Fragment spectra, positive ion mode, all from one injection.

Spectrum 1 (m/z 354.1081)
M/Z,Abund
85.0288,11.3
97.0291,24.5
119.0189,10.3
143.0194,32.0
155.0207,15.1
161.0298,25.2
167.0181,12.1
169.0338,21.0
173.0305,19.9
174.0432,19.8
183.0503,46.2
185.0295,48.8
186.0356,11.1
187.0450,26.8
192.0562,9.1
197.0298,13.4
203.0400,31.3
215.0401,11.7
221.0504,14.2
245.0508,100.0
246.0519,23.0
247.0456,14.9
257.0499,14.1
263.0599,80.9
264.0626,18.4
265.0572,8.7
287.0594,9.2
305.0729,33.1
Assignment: By mass alone: 97.0291 C5H5O2+, 85.0288 C4H5O2+. No formula scored well. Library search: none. Elutes at 12 s.

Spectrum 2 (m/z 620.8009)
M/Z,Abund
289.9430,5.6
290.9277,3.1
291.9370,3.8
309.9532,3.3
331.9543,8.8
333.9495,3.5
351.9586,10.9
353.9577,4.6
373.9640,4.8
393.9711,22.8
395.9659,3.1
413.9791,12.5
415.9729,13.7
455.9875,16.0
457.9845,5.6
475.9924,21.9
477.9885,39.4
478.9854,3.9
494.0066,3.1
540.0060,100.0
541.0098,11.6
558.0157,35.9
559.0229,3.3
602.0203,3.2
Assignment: Reads as inorganic or metal-containing ion. Elutes at 196 s.

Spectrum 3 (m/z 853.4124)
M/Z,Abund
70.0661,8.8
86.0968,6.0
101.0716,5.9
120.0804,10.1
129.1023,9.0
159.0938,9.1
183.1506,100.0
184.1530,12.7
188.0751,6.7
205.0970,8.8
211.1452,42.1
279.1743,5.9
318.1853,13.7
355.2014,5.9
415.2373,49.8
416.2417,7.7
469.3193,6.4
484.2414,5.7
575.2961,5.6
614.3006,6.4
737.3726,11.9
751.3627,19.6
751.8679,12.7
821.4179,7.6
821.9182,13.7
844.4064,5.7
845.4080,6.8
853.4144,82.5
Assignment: By mass alone: 129.1023 C6H13N2O+, 120.0804 C8H10N+, 101.0716 C4H9N2O+, 86.0968 C5H12N+. No formula scored well. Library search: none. Elutes at 234 s.

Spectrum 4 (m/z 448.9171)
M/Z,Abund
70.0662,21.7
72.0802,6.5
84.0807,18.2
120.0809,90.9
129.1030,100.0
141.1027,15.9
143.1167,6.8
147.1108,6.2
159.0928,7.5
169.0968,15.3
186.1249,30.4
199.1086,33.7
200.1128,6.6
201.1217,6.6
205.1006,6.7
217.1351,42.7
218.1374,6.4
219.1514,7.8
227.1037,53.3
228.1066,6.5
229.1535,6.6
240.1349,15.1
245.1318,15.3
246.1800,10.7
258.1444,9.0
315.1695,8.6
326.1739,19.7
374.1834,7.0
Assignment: By mass alone: 141.1027 C7H13N2O+, 129.1030 C6H13N2O+, 120.0809 C8H10N+, 84.0807 C5H10N+, 72.0802 C4H10N+. No formula scored well. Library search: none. Elutes at 236 s.

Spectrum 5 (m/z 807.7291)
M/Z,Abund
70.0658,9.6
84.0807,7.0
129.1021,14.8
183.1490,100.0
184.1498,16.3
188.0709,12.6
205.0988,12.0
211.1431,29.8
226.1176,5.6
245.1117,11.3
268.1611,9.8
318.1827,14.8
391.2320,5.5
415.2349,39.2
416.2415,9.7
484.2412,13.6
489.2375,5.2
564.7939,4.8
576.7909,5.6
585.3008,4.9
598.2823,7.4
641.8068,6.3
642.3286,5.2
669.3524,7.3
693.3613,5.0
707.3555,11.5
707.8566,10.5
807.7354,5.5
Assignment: By mass alone: 84.0807 C5H10N+, 70.0658 C4H8N+. No formula scored well. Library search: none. Elutes at 249 s.

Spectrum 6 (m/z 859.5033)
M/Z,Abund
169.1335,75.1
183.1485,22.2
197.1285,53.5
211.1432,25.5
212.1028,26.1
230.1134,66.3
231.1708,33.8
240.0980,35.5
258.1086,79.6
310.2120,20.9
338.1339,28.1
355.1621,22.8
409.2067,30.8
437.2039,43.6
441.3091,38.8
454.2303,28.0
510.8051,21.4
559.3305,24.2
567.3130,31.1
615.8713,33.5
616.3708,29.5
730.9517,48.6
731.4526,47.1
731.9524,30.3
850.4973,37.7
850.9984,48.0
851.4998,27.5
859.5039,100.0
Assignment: By mass alone: 169.1335 C9H17N2O+. No formula scored well. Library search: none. Elutes at 287 s.

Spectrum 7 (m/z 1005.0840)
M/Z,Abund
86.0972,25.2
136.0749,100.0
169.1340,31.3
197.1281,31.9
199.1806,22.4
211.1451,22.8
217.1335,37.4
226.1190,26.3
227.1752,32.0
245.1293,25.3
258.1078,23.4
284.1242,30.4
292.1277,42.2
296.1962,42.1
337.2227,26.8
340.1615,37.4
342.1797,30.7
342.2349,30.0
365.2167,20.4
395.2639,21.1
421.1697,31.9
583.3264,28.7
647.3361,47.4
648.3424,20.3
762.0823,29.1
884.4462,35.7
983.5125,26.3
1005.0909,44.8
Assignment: By mass alone: 169.1340 C9H17N2O+, 86.0972 C5H12N+. No formula scored well. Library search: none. Elutes at 299 s.

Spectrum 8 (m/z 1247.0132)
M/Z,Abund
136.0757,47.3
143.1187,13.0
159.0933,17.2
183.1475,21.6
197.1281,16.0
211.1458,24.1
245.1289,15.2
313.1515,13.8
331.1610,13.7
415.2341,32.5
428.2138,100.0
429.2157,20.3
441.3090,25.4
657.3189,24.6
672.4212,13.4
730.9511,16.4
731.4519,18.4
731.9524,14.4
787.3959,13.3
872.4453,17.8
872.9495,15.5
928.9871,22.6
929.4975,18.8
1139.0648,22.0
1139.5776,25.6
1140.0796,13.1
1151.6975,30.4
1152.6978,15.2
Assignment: By mass alone: 143.1187 C7H15N2O+, 136.0757 C8H10NO+. No formula scored well. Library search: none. Elutes at 311 s.

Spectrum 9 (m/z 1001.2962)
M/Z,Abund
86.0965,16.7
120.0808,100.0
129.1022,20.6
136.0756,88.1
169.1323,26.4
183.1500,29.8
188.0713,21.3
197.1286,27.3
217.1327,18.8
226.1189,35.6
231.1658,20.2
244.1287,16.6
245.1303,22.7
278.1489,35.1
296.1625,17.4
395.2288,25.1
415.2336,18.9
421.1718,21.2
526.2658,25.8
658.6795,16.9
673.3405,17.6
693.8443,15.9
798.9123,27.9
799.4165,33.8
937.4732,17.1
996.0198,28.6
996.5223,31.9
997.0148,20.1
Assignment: By mass alone: 136.0756 C8H10NO+, 129.1022 C6H13N2O+, 120.0808 C8H10N+, 86.0965 C5H12N+. No formula scored well. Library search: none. Elutes at 313 s.

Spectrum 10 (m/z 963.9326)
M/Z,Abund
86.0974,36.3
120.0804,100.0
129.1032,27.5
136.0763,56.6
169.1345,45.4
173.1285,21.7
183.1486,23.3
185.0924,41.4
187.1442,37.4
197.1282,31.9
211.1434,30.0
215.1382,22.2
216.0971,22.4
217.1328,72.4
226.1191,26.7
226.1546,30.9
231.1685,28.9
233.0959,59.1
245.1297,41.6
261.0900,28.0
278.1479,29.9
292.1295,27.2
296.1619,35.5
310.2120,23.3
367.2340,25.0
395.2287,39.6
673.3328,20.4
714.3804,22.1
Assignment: By mass alone: 173.1285 C8H17N2O2+, 169.1345 C9H17N2O+, 136.0763 C8H10NO+, 120.0804 C8H10N+. No formula scored well. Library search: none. Elutes at 324 s.

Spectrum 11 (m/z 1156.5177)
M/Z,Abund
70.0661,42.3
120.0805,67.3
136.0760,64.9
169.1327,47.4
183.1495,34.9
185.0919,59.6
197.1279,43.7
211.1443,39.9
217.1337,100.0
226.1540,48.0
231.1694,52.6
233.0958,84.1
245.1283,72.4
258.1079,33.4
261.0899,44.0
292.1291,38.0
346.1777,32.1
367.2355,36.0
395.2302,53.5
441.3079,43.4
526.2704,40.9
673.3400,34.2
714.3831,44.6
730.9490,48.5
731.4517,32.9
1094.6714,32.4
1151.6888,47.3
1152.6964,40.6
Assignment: By mass alone: 136.0760 C8H10NO+, 120.0805 C8H10N+. No formula scored well. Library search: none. Elutes at 325 s.

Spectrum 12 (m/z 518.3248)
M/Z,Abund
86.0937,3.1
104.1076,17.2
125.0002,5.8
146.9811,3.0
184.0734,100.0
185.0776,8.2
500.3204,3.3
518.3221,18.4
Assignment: Likely formula C26H48NO7P ([M+H]+, ion C26H49NO7P+). Elutes at 389 s.
Peak formulas, by exact mass: 518.3221: C26H49NO7P+ precursor; 184.0734: C5H15NO4P+; 125.0002: C2H6O4P+; 104.1076: C5H14NO+

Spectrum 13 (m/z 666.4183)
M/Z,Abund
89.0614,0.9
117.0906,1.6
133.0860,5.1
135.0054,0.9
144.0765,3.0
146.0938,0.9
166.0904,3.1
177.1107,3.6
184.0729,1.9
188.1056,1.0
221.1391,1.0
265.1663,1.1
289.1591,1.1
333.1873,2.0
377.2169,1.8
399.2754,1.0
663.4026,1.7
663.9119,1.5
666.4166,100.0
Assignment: By mass alone: 144.0765 C5H10N3O2+, 133.0860 C6H13O3+. No formula scored well. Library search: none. Elutes at 456 s.

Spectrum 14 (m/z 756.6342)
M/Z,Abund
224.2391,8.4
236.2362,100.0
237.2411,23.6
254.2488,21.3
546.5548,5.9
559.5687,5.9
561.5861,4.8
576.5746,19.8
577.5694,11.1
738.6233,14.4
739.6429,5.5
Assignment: Composition C44H86NO8+; not identified further. Elutes at 698 s.

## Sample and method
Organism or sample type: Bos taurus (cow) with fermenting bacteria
Mass spectrometer: maXis
Brand: homemade (Horizon milk+Kroger yogurt)
Extract: ethanol-water (19:1)
Method: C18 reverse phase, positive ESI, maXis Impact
Material: milk with yogurt culture
Title: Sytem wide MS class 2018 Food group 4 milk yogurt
